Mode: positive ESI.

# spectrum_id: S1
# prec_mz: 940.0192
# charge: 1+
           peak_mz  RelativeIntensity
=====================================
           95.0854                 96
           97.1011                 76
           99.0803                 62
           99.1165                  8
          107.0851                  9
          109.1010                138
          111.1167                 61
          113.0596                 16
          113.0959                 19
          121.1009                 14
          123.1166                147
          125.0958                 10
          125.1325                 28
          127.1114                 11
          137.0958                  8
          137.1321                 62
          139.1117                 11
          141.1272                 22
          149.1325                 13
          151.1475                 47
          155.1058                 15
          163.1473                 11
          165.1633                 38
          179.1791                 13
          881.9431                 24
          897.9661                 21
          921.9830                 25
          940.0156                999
Low-mass fragments fit 165.1633 C12H21+, 163.1473 C12H19+, 151.1475 C11H19+, 149.1325 C11H17+, 139.1117 C9H15O+, 137.1321 C10H17+, 125.1325 C9H17+, 123.1166 C9H15+, 121.1009 C9H13+, 111.1167 C8H15+, 109.1010 C8H13+, 107.0851 C8H11+, 99.1165 C7H15+, 97.1011 C7H13+, 95.0854 C7H11+. No formula scored well. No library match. It comes off at 74.5 min.

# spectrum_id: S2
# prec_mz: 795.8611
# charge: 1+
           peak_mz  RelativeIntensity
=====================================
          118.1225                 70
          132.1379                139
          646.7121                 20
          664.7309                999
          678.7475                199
Low-mass fragments fit 132.1379 C7H18NO+, 118.1225 C6H16NO+. No formula scored well. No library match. It comes off at 79.2 min.

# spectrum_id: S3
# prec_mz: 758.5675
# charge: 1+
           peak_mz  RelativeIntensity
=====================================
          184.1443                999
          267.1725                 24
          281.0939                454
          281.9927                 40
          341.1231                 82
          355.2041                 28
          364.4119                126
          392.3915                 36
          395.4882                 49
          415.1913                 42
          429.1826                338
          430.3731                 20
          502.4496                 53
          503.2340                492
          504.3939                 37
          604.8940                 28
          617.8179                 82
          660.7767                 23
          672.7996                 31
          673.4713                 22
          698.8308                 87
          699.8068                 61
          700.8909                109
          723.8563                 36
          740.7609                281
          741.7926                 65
Ion formula probably C42H81NO8P+. Likely class: Glycerophospholipids. Confidence 0.78. It comes off at 79.6 min.

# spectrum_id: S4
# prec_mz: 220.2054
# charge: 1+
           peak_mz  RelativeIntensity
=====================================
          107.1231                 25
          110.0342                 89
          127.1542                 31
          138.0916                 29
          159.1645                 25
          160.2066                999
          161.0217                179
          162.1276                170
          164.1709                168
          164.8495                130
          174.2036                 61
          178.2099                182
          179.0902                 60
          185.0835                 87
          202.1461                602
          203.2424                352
Low-mass fragments fit 162.1276 C11H16N+. No formula scored well. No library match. It comes off at 81.3 min.

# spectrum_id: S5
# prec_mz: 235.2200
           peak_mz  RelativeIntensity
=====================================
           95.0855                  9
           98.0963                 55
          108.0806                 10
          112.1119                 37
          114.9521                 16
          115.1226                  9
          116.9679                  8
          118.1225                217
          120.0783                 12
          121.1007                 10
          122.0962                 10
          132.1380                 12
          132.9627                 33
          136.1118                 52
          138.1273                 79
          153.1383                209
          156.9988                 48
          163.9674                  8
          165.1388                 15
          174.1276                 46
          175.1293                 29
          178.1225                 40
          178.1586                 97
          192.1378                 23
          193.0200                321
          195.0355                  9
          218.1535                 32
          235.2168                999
No formula scored well. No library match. It comes off at 81.6 min.

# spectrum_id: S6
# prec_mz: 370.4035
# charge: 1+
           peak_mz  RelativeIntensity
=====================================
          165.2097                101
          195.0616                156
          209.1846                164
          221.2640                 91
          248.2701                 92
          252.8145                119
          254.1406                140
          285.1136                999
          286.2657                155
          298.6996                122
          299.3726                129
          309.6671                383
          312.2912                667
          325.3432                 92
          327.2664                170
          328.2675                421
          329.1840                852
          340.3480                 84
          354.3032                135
Ion formula probably C24H52NO+. This scan alone may not settle the call. Some main peaks are unassigned, so the spectrum may be mixed. It comes off at 86.6 min.

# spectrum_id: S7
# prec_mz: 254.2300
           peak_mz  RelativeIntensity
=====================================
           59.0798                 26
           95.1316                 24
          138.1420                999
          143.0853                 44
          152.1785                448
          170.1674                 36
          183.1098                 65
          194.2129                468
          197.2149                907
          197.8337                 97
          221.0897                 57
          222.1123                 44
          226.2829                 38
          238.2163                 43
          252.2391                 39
Ion formula probably C15H29N2O+. The selected precursor is its M+1 isotope peak. It comes off at 87.0 min.

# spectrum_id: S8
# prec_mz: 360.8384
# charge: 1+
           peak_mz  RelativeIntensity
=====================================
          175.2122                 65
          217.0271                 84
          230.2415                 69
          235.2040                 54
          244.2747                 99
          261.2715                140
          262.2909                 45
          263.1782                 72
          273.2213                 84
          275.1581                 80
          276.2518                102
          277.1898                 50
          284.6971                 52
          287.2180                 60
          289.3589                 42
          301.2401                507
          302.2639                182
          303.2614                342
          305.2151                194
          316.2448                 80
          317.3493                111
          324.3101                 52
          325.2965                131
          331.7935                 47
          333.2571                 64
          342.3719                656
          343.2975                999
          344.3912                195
Likely inorganic or metal-containing ion. This scan alone may not settle the call. Confidence 0.78. It comes off at 87.8 min.

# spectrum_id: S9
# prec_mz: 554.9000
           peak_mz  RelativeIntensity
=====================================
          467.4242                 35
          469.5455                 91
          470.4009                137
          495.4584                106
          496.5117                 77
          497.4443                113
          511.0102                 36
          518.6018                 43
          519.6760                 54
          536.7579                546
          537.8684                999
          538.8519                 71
Likely inorganic or metal-containing ion. Confidence 0.65. It comes off at 88.9 min.

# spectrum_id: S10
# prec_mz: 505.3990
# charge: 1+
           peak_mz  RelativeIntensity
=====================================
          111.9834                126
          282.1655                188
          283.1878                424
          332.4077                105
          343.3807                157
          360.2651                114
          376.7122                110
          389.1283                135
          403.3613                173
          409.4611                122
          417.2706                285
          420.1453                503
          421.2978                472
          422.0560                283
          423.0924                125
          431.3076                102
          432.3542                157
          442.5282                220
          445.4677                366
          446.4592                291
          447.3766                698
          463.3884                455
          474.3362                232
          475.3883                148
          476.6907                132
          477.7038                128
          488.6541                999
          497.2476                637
Neutral losses: CH2O to 475.3883, C2H2O to 463.3884. No formula scored well. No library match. It comes off at 89.0 min.

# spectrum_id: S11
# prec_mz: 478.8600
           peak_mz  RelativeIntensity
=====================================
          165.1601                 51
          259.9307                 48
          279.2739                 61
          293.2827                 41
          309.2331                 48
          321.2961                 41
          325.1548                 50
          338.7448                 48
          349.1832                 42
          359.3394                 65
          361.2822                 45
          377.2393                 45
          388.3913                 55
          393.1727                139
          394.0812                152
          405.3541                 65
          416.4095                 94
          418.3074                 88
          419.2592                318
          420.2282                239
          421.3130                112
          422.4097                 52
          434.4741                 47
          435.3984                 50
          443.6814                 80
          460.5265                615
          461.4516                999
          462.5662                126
Likely inorganic or metal-containing ion. This scan alone may not settle the call. Confidence 0.78. It comes off at 89.2 min.

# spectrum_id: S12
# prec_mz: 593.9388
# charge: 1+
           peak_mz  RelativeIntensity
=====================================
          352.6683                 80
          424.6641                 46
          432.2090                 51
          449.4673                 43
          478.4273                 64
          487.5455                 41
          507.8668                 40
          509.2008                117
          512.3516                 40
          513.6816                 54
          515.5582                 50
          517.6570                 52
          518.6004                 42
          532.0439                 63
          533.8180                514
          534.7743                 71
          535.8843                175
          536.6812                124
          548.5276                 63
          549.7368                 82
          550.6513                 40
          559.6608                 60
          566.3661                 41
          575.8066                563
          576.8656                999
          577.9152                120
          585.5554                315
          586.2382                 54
Likely inorganic or metal-containing ion. Confidence 0.65. It comes off at 89.7 min.

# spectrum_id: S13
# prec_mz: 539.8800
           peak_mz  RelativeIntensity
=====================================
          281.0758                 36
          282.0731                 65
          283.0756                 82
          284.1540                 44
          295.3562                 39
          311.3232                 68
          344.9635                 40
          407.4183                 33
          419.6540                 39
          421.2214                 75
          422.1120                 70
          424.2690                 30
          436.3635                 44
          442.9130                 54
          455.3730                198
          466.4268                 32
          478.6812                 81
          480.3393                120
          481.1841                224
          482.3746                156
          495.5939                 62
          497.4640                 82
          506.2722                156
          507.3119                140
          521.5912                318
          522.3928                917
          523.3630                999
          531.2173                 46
Likely inorganic or metal-containing ion. This scan alone may not settle the call. Confidence 0.78. It comes off at 89.8 min.

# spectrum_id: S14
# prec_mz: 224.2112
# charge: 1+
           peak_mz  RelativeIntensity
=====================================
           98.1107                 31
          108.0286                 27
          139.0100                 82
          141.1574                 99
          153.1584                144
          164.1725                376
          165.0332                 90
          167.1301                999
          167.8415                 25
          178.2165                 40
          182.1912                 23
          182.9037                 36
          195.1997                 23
Composition C13H26N3+; not identified further. This scan alone may not settle the call. Some main peaks are unassigned, so the spectrum may be mixed. It comes off at 90.0 min.

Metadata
Species: Homo sapiens
Acquired on: LTQ Orbitrap Velos
Material: primary human airway epithelial cells
Treatment: mock infection
Time: 12 h
Method: lipidomics LC-MS/MS positive mode, HSS T3 column, LTQ Orbitrap Velos
Title: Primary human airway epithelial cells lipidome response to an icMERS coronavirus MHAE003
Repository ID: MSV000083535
